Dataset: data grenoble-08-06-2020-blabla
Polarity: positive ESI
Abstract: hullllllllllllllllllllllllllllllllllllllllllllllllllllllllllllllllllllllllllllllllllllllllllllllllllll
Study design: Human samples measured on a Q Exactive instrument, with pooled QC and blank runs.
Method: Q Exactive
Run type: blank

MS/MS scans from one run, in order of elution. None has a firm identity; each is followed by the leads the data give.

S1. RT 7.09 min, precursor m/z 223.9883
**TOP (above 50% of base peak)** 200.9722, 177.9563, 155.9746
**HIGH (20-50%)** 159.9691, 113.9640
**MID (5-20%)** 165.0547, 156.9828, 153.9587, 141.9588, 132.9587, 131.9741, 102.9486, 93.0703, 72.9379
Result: Reads as inorganic or metal-containing ion.

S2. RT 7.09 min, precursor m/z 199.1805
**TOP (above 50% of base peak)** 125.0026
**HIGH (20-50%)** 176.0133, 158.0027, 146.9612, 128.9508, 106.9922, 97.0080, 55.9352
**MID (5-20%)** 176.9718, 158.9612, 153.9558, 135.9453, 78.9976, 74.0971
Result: Best ion formula, uncertain: C11H23N2O+. The call may need more than this one scan. Much of the strong signal is not assigned to this ion.

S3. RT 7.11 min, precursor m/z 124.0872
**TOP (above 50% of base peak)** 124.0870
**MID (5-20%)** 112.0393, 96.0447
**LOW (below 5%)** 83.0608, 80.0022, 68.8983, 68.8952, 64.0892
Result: Best ion formula, uncertain: C6H10N3+. The call may need more than this one scan.

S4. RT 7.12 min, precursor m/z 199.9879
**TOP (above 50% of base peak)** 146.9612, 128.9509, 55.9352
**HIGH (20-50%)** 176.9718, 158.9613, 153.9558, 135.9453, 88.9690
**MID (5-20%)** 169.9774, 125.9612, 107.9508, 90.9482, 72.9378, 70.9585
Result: Reads as inorganic or metal-containing ion.

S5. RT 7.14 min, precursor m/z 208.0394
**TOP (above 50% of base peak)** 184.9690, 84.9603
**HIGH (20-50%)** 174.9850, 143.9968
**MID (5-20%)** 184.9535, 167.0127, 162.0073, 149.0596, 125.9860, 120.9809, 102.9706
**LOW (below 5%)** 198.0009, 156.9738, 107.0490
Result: Reads as inorganic or metal-containing ion.

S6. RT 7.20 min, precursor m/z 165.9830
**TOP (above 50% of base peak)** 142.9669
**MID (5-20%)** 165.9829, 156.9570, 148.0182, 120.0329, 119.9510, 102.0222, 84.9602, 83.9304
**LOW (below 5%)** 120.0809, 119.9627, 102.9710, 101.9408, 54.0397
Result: Reads as inorganic or metal-containing ion.

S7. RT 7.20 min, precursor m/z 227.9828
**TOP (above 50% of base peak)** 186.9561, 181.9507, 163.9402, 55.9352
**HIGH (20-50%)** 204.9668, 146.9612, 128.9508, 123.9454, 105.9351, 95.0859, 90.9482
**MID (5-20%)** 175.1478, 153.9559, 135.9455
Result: Reads as inorganic or metal-containing ion.

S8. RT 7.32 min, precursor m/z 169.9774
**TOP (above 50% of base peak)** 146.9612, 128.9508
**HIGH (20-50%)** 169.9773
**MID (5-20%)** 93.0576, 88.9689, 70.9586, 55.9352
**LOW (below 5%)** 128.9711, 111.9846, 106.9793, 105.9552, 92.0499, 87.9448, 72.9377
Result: Reads as inorganic or metal-containing ion.
